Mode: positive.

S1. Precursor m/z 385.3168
[100.113,100] C6H14N+, [385.317,98] precursor, [142.124,32] C8H16NO+, [227.178,8] C12H23N2O2+, [209.168,8], [229.004,6], [269.188,5] C14H25N2O3+, [134.083,5] C5H12NO3+
[267.285,5], [210.151,5] C12H20NO2+
Interpretation: Likely formula C20H40N4O3 ([M+H]+, ion C20H41N4O3+). This scan alone may not settle the call. (p = 0.92). RT = 54 s.
Chance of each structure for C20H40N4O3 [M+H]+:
  CC(=O)NCCCCCCNC(=O)CCCCC(=O)NCCCCCCN (in silico) (17%)
  not listed (83%)

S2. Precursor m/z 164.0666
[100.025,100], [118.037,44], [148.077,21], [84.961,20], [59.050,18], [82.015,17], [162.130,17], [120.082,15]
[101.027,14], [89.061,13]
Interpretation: No formula scored well. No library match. RT = 54 s

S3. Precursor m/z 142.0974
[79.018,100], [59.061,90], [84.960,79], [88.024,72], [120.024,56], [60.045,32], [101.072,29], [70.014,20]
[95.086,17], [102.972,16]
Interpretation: Likely formula C6H11N3O ([M+H]+, ion C6H12N3O+). Much of the strong signal is not assigned to this ion. RT = 54 s

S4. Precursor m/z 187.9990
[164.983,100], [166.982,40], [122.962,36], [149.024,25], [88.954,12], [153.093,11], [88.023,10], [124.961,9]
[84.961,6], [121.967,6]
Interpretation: Likely inorganic or metal-containing ion. (p = 0.80). RT = 54 s

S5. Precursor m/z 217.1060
[217.106,100] precursor, [155.070,58] C8H11O3+ (loss of C2H6O2), [173.081,55] C8H13O4+ (loss of C2H4O), [111.046,39] C6H7O2+, [215.129,30], [83.050,22] C5H7O+, [199.100,10], [101.061,9] C5H9O2+
[181.124,9], [129.056,8] C6H9O3+ (loss of C4H8O2)
Interpretation: Tentatively Lactone G (AA-DEG), O=C1CCCCC(=O)OCCOCCO1 (C10H16O5, [M+H]+). (p = 0.60). RT = 56 s.
Chance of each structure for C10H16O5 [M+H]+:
  Lactone G (AA-DEG), O=C1CCCCC(=O)OCCOCCO1 (60%)
  not listed (40%)

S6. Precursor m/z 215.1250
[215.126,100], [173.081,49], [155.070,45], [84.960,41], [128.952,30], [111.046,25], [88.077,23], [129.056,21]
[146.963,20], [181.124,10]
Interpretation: No formula scored well. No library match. RT = 56 s

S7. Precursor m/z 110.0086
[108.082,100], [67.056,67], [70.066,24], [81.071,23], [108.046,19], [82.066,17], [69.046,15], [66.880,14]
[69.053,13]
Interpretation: No formula scored well. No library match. RT = 57 s

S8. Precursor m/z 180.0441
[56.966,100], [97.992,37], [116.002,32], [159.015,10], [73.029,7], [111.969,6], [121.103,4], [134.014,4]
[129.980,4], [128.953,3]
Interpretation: Likely calcium adduct ion: CaC6H10N3O+. (p = 0.90). RT = 58 s

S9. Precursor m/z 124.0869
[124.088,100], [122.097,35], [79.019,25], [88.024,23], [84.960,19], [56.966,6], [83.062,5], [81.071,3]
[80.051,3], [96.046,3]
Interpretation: Best ion formula, uncertain: C6H10N3+. RT = 59 s

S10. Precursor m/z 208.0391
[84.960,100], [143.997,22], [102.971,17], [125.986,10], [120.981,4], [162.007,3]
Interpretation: Likely calcium adduct ion: CaC7H10N3O2+. (p = 0.80). RT = 61 s

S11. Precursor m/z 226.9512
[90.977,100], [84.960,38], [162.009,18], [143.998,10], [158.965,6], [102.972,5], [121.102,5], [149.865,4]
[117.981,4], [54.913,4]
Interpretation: Likely inorganic or metal-containing ion. (p = 0.80). RT = 62 s

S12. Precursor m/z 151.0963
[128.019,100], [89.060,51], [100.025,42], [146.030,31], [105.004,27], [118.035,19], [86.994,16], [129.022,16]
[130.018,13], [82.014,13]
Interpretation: Composition C6H15O4+; not identified further. Much of the strong signal is not assigned to this ion. RT = 66 s

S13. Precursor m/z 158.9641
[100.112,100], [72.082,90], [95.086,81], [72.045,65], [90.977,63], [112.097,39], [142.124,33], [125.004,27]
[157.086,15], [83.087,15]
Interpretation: No formula scored well. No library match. RT = 67 s

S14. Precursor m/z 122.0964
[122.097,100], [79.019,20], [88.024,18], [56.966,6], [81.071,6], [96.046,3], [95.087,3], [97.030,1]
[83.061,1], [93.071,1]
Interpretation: Composition C8H12N+; not identified further. RT = 67 s

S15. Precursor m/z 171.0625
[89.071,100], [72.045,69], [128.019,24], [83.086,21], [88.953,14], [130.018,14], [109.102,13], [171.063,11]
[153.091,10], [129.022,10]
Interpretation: Best ion formula, uncertain: C6H12NaO4+. The call may need more than this one scan. Much of the strong signal is not assigned to this ion. RT = 67 s

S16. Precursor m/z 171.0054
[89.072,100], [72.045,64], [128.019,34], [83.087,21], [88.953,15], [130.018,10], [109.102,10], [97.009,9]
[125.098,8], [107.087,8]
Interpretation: No formula scored well. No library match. RT = 68 s

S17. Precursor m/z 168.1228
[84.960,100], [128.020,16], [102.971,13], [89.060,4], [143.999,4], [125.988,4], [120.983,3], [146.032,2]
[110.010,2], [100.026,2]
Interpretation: Composition C6H18NO4+; not identified further. Much of the strong signal is not assigned to this ion. RT = 68 s

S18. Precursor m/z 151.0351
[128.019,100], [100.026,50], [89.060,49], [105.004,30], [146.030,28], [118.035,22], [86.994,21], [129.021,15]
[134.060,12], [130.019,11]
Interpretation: Likely magnesium adduct ion: MgC5H7N2O2+. (p = 0.79). RT = 72 s

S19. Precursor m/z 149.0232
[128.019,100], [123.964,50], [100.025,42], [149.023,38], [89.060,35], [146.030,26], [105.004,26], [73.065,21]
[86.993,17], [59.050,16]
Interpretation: Best ion formula, uncertain: C8H5O3+. The call may need more than this one scan. Much of the strong signal is not assigned to this ion. RT = 72 s

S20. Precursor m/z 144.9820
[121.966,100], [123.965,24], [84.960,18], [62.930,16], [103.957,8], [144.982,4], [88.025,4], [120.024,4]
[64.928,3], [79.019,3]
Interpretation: Likely inorganic or metal-containing ion. (p = 0.80). RT = 72 s

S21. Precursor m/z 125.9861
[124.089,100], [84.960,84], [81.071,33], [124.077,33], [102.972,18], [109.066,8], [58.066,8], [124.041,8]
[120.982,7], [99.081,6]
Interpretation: No formula scored well. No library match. RT = 72 s

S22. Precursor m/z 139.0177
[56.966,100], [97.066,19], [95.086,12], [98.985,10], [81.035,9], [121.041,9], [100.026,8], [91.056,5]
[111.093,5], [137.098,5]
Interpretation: Likely calcium adduct ion: CaC4H7N2O+. This scan alone may not settle the call. (p = 0.76). RT = 72 s

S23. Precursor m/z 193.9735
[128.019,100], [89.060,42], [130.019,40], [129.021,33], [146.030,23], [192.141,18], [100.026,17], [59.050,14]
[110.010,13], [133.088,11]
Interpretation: No formula scored well. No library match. RT = 73 s

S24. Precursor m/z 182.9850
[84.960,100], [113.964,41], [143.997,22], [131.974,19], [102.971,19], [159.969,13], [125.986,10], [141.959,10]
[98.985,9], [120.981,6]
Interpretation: Likely inorganic or metal-containing ion. This scan alone may not settle the call. (p = 0.76). RT = 74 s

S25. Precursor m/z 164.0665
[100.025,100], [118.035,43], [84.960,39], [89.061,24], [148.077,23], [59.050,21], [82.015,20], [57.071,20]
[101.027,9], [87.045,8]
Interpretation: No formula scored well. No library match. RT = 75 s

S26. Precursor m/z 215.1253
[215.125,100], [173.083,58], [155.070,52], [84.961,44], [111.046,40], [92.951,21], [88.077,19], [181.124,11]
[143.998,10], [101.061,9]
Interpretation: No formula scored well. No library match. RT = 79 s

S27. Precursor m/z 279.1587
[149.023,100] C8H5O3+, [150.029,13], [234.964,13], [84.961,13], [57.071,6] C4H9+, [216.952,4], [267.112,3], [254.069,3]
[84.956,3], [239.092,2]
Interpretation: Likely formula C16H22O4 ([M+H]+, ion C16H23O4+). Likely class: Benzene and substituted derivatives. (p = 0.88). RT = 79 s.
Chance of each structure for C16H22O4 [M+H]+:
  Dibutyl phthalate, CCCCOC(=O)c1ccccc1C(=O)OCCCC (44%)
  Diisobutyl phthalate, CC(C)COC(=O)c1ccccc1C(=O)OCC(C)C (9%)
  not listed (47%)

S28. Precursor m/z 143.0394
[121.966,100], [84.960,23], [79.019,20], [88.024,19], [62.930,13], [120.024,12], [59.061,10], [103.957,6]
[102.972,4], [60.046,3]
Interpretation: No formula scored well. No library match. RT = 80 s

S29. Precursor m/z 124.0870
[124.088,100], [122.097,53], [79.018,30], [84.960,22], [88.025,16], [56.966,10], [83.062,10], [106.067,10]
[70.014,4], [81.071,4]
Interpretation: Best ion formula, uncertain: C6H10N3+. RT = 80 s

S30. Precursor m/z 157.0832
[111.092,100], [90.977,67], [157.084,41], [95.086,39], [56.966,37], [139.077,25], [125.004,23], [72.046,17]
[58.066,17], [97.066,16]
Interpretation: No formula scored well. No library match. RT = 80 s

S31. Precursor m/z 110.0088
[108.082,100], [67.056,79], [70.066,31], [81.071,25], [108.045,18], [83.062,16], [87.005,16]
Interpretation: No formula scored well. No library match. RT = 82 s

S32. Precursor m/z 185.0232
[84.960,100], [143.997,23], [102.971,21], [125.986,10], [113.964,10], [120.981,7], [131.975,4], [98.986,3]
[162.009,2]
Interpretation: Likely calcium adduct ion: CaC6H8N3Na+. (p = 0.73). RT = 84 s

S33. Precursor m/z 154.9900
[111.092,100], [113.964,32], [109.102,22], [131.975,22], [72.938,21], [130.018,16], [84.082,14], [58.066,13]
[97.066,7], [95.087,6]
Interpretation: No formula scored well. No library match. RT = 84 s

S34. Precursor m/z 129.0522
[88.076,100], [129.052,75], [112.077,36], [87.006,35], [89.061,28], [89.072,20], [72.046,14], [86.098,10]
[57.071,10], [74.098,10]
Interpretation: Precursor loses C3H6 to 87.006. By mass alone: 89.061 C4H9O2+, 57.071 C4H9+. Commonly read as 89.061 (polyethylene glycol unit), though other structures fit. No formula scored well. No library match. RT = 86 s

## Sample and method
Species named by the depositors: Law enforcement seizures, Powder
Study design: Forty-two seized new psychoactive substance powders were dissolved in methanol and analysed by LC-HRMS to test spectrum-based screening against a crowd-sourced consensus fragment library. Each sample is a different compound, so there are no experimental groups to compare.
Extract: methanol
Material: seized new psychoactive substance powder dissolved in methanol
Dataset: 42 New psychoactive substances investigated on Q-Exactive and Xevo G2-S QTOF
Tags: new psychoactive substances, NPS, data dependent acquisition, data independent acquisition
